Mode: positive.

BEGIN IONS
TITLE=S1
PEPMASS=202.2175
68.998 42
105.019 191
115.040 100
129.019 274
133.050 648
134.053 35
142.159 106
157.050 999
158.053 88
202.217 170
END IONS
Tentative composition C12H28NO+. The call may need more than this one scan. Some main peaks are unassigned, so the spectrum may be mixed. Elutes at 11.4 min.

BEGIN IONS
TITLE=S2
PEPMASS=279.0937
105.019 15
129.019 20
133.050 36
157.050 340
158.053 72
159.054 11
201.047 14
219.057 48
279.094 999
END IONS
Tentative composition C18H16OP+. Elutes at 12.1 min.

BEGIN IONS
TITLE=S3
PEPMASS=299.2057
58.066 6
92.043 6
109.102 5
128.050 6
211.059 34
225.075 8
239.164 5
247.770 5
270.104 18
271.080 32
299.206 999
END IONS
Small ions: 109.102 C8H13+. Elutes at 11.9 min.

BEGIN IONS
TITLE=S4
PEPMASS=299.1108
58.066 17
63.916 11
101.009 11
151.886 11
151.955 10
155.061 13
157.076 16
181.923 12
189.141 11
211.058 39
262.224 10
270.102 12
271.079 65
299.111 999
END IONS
[M+Na]+ of C12H20O7; a weak lead is Triethyl citrate, CCOC(=O)CC(O)(CC(=O)OCC)C(=O)OCC or something close to it. Elutes at 11.9 min.

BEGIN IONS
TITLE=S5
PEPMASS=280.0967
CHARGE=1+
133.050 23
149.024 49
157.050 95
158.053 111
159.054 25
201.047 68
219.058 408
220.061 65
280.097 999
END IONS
Tentative composition C18H16OP+. The selected precursor is its M+1 isotope peak. Elutes at 11.3 min.

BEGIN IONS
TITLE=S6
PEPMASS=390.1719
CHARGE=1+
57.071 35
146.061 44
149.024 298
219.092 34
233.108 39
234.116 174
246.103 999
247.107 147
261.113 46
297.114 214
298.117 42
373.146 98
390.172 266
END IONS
Tentative composition C25H20N5+. Elutes at 11.3 min.
Peak formulas, by exact mass: m/z 234.116 C16H14N2+•; m/z 246.103 C16H12N3+; m/z 297.114 C19H13N4+ loss of C6H7N; m/z 373.146 C25H17N4+ loss of NH3; m/z 390.172 C25H20N5+ precursor

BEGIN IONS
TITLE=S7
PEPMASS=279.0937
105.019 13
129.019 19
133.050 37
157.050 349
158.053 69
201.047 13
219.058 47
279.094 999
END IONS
Tentative composition C18H16OP+. Elutes at 12.4 min.

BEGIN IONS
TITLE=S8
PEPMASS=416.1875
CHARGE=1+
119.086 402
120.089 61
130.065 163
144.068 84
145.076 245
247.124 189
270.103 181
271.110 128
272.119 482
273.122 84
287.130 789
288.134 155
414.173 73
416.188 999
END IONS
Small ions: 145.076 C9H9N2+, 130.065 C9H8N+, 119.086 C9H11+. Often a marker: 130.065 (indole methylene); isomers are possible. Elutes at 11.4 min.

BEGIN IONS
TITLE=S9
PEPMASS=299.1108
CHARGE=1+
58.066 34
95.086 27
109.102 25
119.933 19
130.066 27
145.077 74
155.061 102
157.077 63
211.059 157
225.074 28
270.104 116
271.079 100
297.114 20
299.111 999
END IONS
[M+Na]+ of C12H20O7, probably Triethyl citrate, CCOC(=O)CC(O)(CC(=O)OCC)C(=O)OCC. Elutes at 11.5 min.

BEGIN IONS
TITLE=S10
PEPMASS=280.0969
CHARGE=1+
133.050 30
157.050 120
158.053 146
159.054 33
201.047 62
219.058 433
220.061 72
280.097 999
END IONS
Tentative composition C18H16OP+. The selected precursor is its M+1 isotope peak. Elutes at 12.1 min.

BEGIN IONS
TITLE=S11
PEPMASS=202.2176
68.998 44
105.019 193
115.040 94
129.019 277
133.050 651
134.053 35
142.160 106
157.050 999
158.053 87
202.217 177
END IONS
Tentative composition C12H28NO+. The call may need more than this one scan. Some main peaks are unassigned, so the spectrum may be mixed. Elutes at 12.3 min.

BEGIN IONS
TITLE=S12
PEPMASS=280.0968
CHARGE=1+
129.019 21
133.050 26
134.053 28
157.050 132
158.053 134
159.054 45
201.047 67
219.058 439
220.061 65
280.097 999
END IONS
Tentative composition C18H16OP+. The selected precursor is its M+1 isotope peak. Elutes at 12.6 min.

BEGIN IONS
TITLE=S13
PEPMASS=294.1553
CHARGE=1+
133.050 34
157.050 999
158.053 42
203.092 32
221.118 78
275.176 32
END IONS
[M+NH4]+ of C12H20O7, probably Triethyl citrate, CCOC(=O)CC(O)(CC(=O)OCC)C(=O)OCC. Class: Carboxylic acids and derivatives. Elutes at 11.8 min.
Candidates for C12H20O7 [M+NH4]+, with the chance of each: Triethyl citrate, CCOC(=O)CC(O)(CC(=O)OCC)C(=O)OCC 0.88; not listed 0.12

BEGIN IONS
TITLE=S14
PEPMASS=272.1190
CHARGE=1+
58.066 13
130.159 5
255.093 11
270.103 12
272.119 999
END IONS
Ion formula C18H14N3+; adduct and structure open. Elutes at 11.3 min.

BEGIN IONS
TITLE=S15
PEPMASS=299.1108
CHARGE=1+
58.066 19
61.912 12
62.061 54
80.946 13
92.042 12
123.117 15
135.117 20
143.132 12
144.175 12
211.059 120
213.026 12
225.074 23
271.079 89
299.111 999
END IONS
Likely Triethyl citrate, CCOC(=O)CC(O)(CC(=O)OCC)C(=O)OCC or a close isomer (C12H20O7, [M+Na]+). Elutes at 12.8 min.
Peak formulas, by exact mass: m/z 123.117 C9H15+; m/z 135.117 C10H15+; m/z 211.059 C8H12NaO5+ loss of C4H8O2; m/z 225.074 C9H14NaO5+ loss of C3H6O2; m/z 271.079 C10H16NaO7+ loss of C2H4; m/z 299.111 C12H20NaO7+ precursor
Candidates for C12H20O7 [M+Na]+, with the chance of each: Triethyl citrate, CCOC(=O)CC(O)(CC(=O)OCC)C(=O)OCC 0.47; not listed 0.53

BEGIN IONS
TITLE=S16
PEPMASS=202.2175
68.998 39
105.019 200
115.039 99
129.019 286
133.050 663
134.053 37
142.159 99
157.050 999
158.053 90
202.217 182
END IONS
Tentative composition C12H28NO+. The call may need more than this one scan. Some main peaks are unassigned, so the spectrum may be mixed. Elutes at 12.8 min.

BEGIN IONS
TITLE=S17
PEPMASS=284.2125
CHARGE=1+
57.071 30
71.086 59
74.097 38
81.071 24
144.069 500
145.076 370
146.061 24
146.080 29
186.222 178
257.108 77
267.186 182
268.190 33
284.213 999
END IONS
Neutral losses: NH3 to 267.186. Ranked ion formulas (unconfirmed): C18H26N3+ (score 0.87, explains 46%). If right, neutral C18H25N3, [M+H]+. Under C18H26N3+: main product ions: 267.186 C18H23N2+, 145.076 C9H9N2+, 81.071 C6H9+, 74.097 C4H12N+, 71.086 C5H11+, 57.071 C4H9+. Elutes at 12.8 min.

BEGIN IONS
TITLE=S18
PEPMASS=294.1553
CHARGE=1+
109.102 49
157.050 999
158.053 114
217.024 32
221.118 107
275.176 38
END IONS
[M+NH4]+ of C12H20O7, probably Triethyl citrate, CCOC(=O)CC(O)(CC(=O)OCC)C(=O)OCC. Class: Carboxylic acids and derivatives. Elutes at 11.4 min.
Peak formulas, by exact mass: m/z 109.102 C8H13+
Candidates for C12H20O7 [M+NH4]+, with the chance of each: Triethyl citrate, CCOC(=O)CC(O)(CC(=O)OCC)C(=O)OCC 0.89; not listed 0.11

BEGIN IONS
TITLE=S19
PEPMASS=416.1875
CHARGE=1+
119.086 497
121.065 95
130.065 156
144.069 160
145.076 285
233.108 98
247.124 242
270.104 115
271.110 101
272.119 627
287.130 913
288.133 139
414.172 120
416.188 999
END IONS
Small ions: 145.076 C9H9N2+, 130.065 C9H8N+, 121.065 C8H9O+, 119.086 C9H11+. Often a marker: 130.065 (indole methylene); isomers are possible. Elutes at 11.8 min.

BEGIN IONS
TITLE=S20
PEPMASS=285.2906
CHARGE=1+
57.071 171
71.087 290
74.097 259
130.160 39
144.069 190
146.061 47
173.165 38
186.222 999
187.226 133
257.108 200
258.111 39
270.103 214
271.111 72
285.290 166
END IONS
Tentative composition C17H37N2O+. Class: Carboxylic acids and derivatives. Elutes at 12.0 min.
Peak formulas, by exact mass: m/z 57.071 C4H9+; m/z 71.087 C5H11+; m/z 74.097 C4H12N+; m/z 186.222 C12H28N+ loss of C5H9NO; m/z 285.290 C17H37N2O+ precursor
Candidates for C17H36N2O [M+H]+, with the chance of each: CCCCCCCCN(CCCC)C(=O)NCCCC (in silico) 0.14; not listed 0.86

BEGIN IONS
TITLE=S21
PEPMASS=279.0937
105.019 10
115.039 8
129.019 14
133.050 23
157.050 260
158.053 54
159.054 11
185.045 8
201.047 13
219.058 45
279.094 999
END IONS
Tentative composition C18H16OP+. Elutes at 11.5 min.

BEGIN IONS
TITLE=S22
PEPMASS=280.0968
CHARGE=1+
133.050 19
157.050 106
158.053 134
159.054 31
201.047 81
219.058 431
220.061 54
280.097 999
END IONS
Tentative composition C18H16OP+. The selected precursor is its M+1 isotope peak. Elutes at 11.7 min.

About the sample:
Organism or sample type: Homo sapiens
Mass spectrometer: Q Exactive
Treatment: Butyrate
Time: 1 h
Material: cultured cells
Project: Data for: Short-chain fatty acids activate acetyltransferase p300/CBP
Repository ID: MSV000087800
